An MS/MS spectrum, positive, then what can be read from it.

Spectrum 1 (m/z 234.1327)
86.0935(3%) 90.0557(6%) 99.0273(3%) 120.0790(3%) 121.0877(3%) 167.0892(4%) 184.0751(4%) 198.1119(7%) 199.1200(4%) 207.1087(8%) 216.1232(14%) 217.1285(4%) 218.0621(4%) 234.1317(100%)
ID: Tentative composition C10H20NO5+. RT = 1.8 min

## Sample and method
Organism: Staphylococcus epidermidis
Mass spectrometer: maXis
Preparation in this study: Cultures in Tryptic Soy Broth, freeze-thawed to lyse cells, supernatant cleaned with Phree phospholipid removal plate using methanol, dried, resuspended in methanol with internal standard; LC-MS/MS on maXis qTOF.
Extract: methanol
Material: bacterial culture supernatant extract
Setting: healthy human skin isolate
Medium: Tryptic Soy Broth
Study: Staphylococcus healthy skin isolates
Repository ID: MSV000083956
